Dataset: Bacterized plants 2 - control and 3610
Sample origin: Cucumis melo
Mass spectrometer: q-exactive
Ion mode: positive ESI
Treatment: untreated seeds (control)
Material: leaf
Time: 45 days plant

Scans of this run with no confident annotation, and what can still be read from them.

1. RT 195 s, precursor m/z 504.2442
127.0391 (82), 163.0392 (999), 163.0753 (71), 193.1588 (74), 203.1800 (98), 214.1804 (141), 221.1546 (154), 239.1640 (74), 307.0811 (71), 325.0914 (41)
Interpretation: Formula candidates: C23H38NO11+ (score 0.84, explains 83%). The first would be C23H34O11 as [M+NH4]+. If C23H38NO11+: assigned ions: 239.1640 C14H23O3+, 221.1546 C14H21O2+, 214.1804 C12H24NO2+, 203.1800 C15H23+, 193.1588 C13H21O+, 163.0753 C10H11O2+, 163.0392 C9H7O3+, 127.0391 C6H7O3+. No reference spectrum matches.

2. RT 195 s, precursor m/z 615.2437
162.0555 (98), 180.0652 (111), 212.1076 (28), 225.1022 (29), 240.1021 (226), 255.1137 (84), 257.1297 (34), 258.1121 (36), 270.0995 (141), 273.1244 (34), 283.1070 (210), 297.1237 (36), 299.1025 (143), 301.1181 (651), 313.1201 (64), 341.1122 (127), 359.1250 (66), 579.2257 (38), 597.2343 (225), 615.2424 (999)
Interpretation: Ion formula probably C30H40NaO12+. This ion alone may not settle the call.

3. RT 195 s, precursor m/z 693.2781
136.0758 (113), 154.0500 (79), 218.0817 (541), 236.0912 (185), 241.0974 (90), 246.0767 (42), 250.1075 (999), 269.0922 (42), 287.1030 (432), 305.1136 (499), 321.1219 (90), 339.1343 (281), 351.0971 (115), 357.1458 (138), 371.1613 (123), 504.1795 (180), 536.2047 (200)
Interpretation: Fragments with one fitting formula: 154.0500 C7H8NO3+, 136.0758 C8H10NO+. No formula scored well. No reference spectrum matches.

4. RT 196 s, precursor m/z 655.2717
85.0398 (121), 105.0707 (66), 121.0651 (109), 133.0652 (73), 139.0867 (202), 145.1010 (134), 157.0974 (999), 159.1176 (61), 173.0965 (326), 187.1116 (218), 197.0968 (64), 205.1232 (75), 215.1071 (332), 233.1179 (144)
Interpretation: Fragments with one fitting formula: 159.1176 C12H15+, 157.0974 C7H13N2O2+, 145.1010 C11H13+, 139.0867 C7H11N2O+, 121.0651 C8H9O+, 105.0707 C8H9+, 85.0398 C3H5N2O+. Formula candidates: C30H43N2O14+ (score 0.48, explains 98%). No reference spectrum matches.

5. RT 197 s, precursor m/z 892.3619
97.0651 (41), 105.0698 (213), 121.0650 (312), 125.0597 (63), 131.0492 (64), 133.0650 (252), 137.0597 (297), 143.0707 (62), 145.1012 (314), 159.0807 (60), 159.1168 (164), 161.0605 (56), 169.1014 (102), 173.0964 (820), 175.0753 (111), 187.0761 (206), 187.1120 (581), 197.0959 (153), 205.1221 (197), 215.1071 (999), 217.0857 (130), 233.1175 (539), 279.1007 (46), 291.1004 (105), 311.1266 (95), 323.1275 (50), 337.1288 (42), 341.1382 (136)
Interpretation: Ion formula probably C43H58NO19+. This scan alone may not settle the call.
Peak formulas, by exact mass: 97.0651 C6H9O+; 105.0698 C8H9+; 121.0650 C8H9O+; 125.0597 C7H9O2+; 131.0492 C9H7O+; 133.0650 C9H9O+; 137.0597 C8H9O2+; 143.0707 C7H11O3+; 145.1012 C11H13+; 159.0807 C11H11O+; 159.1168 C12H15+; 161.0605 C10H9O2+; 169.1014 C13H13+; 173.0964 C12H13O+; 175.0753 C11H11O2+; 187.0761 C12H11O2+; 187.1120 C13H15O+; 197.0959 C14H13O+; 205.1221 C13H17O2+; 215.1071 C14H15O2+; 217.0857 C13H13O3+; 233.1175 C14H17O3+; 279.1007 C18H15O3+; 291.1004 C19H15O3+; 311.1266 C19H19O4+; 323.1275 C20H19O4+; 337.1288 C17H21O7+; 341.1382 C20H21O5+

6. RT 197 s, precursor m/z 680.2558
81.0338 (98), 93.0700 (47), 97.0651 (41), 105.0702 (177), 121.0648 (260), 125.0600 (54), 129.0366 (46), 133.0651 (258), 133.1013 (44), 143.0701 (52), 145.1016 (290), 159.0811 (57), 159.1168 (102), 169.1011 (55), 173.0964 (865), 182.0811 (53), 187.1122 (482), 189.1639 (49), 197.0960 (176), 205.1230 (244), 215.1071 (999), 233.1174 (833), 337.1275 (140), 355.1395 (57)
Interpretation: Formula candidates: C32H42NO15+ (score 0.75, explains 100%). The first would be C32H38O15 as [M+NH4]+. If C32H42NO15+: fragment formulas: 355.1395 C17H23O8+, 337.1275 C17H21O7+, 233.1174 C14H17O3+, 215.1071 C14H15O2+, 205.1230 C13H17O2+, 197.0960 C14H13O+, 189.1639 C14H21+, 187.1122 C13H15O+, 182.0811 C9H12NO3+, 173.0964 C12H13O+, 169.1011 C13H13+, 159.1168 C12H15+, 159.0811 C11H11O+, 145.1016 C11H13+, 143.0701 C7H11O3+, 133.1013 C10H13+, 133.0651 C9H9O+, 125.0600 C7H9O2+, 121.0648 C8H9O+, 105.0702 C8H9+, 97.0651 C6H9O+, 93.0700 C7H9+, 81.0338 C5H5O+. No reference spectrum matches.

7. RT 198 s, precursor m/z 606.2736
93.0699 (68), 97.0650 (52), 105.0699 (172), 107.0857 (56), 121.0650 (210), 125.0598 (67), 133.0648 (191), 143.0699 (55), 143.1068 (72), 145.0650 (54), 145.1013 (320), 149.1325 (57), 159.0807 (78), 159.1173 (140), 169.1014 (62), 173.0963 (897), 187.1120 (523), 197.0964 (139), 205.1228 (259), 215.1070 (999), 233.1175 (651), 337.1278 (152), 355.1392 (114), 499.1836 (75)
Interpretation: Fragments with one fitting formula: 169.1014 C13H13+, 159.1173 C12H15+, 149.1325 C11H17+, 145.1013 C11H13+, 143.1068 C8H15O2+, 125.0598 C7H9O2+, 121.0650 C8H9O+, 107.0857 C8H11+, 105.0699 C8H9+, 97.0650 C6H9O+, 93.0699 C7H9+. Formula candidates: C27H44NO14+ (score 0.37, explains 97%); C31H44NO9S+ (score 0.12, explains 97%). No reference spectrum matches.

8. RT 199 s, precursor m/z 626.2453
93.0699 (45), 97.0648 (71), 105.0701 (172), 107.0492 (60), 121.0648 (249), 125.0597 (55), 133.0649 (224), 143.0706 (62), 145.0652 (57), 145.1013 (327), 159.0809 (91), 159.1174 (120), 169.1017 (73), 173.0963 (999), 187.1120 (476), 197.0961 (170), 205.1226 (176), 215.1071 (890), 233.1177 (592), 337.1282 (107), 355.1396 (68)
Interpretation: Ion formula probably C29H40NO14+.
Peak formulas, by exact mass: 93.0699 C7H9+; 97.0648 C6H9O+; 105.0701 C8H9+; 107.0492 C7H7O+; 121.0648 C8H9O+; 125.0597 C7H9O2+; 133.0649 C9H9O+; 143.0706 C7H11O3+; 145.0652 C10H9O+; 145.1013 C11H13+; 159.0809 C11H11O+; 159.1174 C12H15+; 169.1017 C13H13+; 173.0963 C12H13O+; 187.1120 C13H15O+; 197.0961 C14H13O+; 205.1226 C13H17O2+; 215.1071 C14H15O2+; 233.1177 C14H17O3+; 337.1282 C17H21O7+; 355.1396 C17H23O8+

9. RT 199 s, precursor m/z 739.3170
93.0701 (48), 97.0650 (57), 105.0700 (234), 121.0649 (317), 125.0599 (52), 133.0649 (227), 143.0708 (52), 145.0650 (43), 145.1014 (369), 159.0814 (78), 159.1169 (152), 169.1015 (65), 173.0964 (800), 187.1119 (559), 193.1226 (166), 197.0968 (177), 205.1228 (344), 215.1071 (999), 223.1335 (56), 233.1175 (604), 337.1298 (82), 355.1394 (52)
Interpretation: Ion formula probably C36H51O16+. This ion alone may not settle the call.
Peak formulas, by exact mass: 93.0701 C7H9+; 97.0650 C6H9O+; 105.0700 C8H9+; 121.0649 C8H9O+; 125.0599 C7H9O2+; 133.0649 C9H9O+; 143.0708 C7H11O3+; 145.0650 C10H9O+; 145.1014 C11H13+; 159.0814 C11H11O+; 159.1169 C12H15+; 169.1015 C13H13+; 173.0964 C12H13O+; 187.1119 C13H15O+; 193.1226 C12H17O2+; 197.0968 C14H13O+; 205.1228 C13H17O2+; 215.1071 C14H15O2+; 223.1335 C13H19O3+; 233.1175 C14H17O3+; 337.1298 C17H21O7+; 355.1394 C17H23O8+

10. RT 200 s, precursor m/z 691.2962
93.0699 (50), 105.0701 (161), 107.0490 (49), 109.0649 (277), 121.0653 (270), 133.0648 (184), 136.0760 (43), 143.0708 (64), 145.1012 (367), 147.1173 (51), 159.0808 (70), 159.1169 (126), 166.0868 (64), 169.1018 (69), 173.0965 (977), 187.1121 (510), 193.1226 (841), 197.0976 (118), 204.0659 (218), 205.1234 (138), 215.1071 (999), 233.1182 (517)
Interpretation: Fragments with one fitting formula: 169.1018 C13H13+, 166.0868 C9H12NO2+, 159.1169 C12H15+, 147.1173 C11H15+, 145.1012 C11H13+, 143.0708 C7H11O3+, 121.0653 C8H9O+, 109.0649 C7H9O+, 105.0701 C8H9+, 93.0699 C7H9+. No formula scored well. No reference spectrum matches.

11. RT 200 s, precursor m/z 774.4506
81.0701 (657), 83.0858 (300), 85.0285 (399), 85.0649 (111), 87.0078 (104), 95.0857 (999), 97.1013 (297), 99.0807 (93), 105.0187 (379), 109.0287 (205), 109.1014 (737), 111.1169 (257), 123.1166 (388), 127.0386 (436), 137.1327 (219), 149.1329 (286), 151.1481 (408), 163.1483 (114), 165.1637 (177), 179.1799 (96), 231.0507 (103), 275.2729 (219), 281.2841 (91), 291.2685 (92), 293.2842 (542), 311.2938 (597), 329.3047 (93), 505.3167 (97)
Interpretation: Fragments with one fitting formula: 165.1637 C12H21+, 163.1483 C12H19+, 151.1481 C11H19+, 149.1329 C11H17+, 137.1327 C10H17+, 123.1166 C9H15+, 111.1169 C8H15+, 109.1014 C8H13+, 109.0287 C6H5O2+, 105.0187 C3H5O4+, 99.0807 C6H11O+, 97.1013 C7H13+, 95.0857 C7H11+, 87.0078 C3H3O3+, 85.0649 C5H9O+, 85.0285 C4H5O2+, 83.0858 C6H11+, 81.0701 C6H9+. No formula scored well. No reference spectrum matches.

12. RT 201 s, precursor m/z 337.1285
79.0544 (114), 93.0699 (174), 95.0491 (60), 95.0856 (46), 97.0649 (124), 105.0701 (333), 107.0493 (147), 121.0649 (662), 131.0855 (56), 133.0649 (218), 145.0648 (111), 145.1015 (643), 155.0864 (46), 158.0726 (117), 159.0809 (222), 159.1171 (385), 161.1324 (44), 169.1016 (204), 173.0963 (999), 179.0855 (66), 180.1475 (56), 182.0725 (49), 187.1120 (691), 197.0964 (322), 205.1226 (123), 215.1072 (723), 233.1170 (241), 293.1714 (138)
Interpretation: C17H21O7+; most likely C17H20O7 as [M+H]+. No structure assigned.
Peak formulas, by exact mass: 79.0544 C6H7+; 93.0699 C7H9+; 95.0491 C6H7O+; 95.0856 C7H11+; 97.0649 C6H9O+; 105.0701 C8H9+; 107.0493 C7H7O+; 121.0649 C8H9O+; 131.0855 C10H11+; 133.0649 C9H9O+; 145.0648 C10H9O+; 145.1015 C11H13+; 155.0864 C12H11+; 158.0726 C11H10O+•; 159.0809 C11H11O+; 159.1171 C12H15+; 161.1324 C12H17+; 169.1016 C13H13+; 173.0963 C12H13O+; 179.0855 C14H11+; 187.1120 C13H15O+; 197.0964 C14H13O+; 205.1226 C13H17O2+; 215.1072 C14H15O2+; 233.1170 C14H17O3+

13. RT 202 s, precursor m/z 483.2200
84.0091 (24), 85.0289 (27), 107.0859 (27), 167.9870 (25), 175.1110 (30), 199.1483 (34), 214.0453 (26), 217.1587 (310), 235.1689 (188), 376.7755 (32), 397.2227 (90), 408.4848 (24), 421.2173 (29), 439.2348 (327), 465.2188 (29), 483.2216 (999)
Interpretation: C22H36NaO10+; most likely C22H36O10 as [M+Na]+. No structure assigned. This ion alone may not settle the call.
Peak formulas, by exact mass: 85.0289 C4H5O2+; 107.0859 C8H11+; 175.1110 C12H15O+; 199.1483 C15H19+; 217.1587 C15H21O+; 235.1689 C15H23O2+; 397.2227 C21H33O7+ (CH3NaO3 lost); 483.2216 C22H36NaO10+ (precursor)

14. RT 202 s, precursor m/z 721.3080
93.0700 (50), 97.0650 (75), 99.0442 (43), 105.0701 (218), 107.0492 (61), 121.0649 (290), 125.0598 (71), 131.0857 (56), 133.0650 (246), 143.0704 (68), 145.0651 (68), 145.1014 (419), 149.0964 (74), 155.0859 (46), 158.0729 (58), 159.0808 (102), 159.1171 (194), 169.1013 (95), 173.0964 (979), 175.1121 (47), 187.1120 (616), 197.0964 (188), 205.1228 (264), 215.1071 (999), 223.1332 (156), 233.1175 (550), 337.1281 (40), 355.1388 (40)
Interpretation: Formula candidates: C36H49O15+ (score 0.72, explains 100%). The first would be C36H48O15 as [M+H]+. If C36H49O15+: fragments: 355.1388 C17H23O8+, 337.1281 C17H21O7+, 233.1175 C14H17O3+, 223.1332 C13H19O3+, 215.1071 C14H15O2+, 205.1228 C13H17O2+, 197.0964 C14H13O+, 187.1120 C13H15O+, 175.1121 C12H15O+, 173.0964 C12H13O+, 169.1013 C13H13+, 159.1171 C12H15+, 159.0808 C11H11O+, 155.0859 C12H11+, 149.0964 C10H13O+, 145.1014 C11H13+, 145.0651 C10H9O+, 143.0704 C7H11O3+, 133.0650 C9H9O+, 131.0857 C10H11+, 125.0598 C7H9O2+, 121.0649 C8H9O+, 107.0492 C7H7O+, 105.0701 C8H9+, 99.0442 C5H7O2+, 97.0650 C6H9O+, 93.0700 C7H9+. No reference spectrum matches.

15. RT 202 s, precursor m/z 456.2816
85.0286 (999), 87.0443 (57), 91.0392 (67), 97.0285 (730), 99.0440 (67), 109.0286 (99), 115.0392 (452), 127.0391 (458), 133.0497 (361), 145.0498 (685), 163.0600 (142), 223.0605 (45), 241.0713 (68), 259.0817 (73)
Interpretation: [M+NH4]+ of C20H38O10; a weak lead is CCCCCCCCOC1OC(COC2OC(C)C(O)C(O)C2O)C(O)C(O)C1O or something close to it. Class: Fatty Acyls.
Peak formulas, by exact mass: 85.0286 C4H5O2+; 87.0443 C4H7O2+; 91.0392 C3H7O3+; 97.0285 C5H5O2+; 99.0440 C5H7O2+; 109.0286 C6H5O2+; 115.0392 C5H7O3+; 127.0391 C6H7O3+; 133.0497 C5H9O4+; 145.0498 C6H9O4+; 163.0600 C6H11O5+; 223.0605 C11H11O5+; 241.0713 C11H13O6+

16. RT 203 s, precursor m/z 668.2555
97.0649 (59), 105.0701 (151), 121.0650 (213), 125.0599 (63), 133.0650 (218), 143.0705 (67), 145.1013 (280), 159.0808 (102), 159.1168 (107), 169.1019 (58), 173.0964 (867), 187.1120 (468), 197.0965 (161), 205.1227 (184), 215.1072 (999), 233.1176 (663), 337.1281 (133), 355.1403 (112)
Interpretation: C31H42NO15+; most likely C31H38O15 as [M+NH4]+. No structure assigned.
Peak formulas, by exact mass: 97.0649 C6H9O+; 105.0701 C8H9+; 121.0650 C8H9O+; 125.0599 C7H9O2+; 133.0650 C9H9O+; 143.0705 C7H11O3+; 145.1013 C11H13+; 159.0808 C11H11O+; 159.1168 C12H15+; 169.1019 C13H13+; 173.0964 C12H13O+; 187.1120 C13H15O+; 197.0965 C14H13O+; 205.1227 C13H17O2+; 215.1072 C14H15O2+; 233.1176 C14H17O3+; 337.1281 C17H21O7+; 355.1403 C17H23O8+

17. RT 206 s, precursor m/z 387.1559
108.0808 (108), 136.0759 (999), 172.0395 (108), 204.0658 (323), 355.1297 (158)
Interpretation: Ion formula probably C20H23N2O6+. This ion alone may not settle the call.
Peak formulas, by exact mass: 108.0808 C7H10N+; 136.0759 C8H10NO+; 172.0395 C10H6NO2+; 204.0658 C11H10NO3+; 355.1297 C19H19N2O5+ (CH4O lost)

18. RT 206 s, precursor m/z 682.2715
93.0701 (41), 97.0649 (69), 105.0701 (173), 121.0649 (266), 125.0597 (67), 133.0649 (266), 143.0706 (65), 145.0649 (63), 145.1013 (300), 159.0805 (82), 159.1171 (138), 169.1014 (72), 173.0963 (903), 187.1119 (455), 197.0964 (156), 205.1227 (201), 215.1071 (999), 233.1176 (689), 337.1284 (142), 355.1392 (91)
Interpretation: Formula candidates: C32H44NO15+ (score 0.78, explains 100%). The first would be C32H40O15 as [M+NH4]+. If C32H44NO15+: main product ions: 355.1392 C17H23O8+, 337.1284 C17H21O7+, 233.1176 C14H17O3+, 215.1071 C14H15O2+, 205.1227 C13H17O2+, 197.0964 C14H13O+, 187.1119 C13H15O+, 173.0963 C12H13O+, 169.1014 C13H13+, 159.1171 C12H15+, 159.0805 C11H11O+, 145.1013 C11H13+, 145.0649 C10H9O+, 143.0706 C7H11O3+, 133.0649 C9H9O+, 125.0597 C7H9O2+, 121.0649 C8H9O+, 105.0701 C8H9+, 97.0649 C6H9O+, 93.0701 C7H9+. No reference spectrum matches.

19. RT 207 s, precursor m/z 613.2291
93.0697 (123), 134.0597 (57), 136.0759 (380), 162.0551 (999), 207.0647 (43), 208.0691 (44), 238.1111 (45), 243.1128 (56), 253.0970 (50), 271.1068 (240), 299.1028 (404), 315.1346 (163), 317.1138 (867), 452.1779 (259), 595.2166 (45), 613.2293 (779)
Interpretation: Fragments with one fitting formula: 136.0759 C8H10NO+, 93.0697 C7H9+. No formula scored well. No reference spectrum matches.
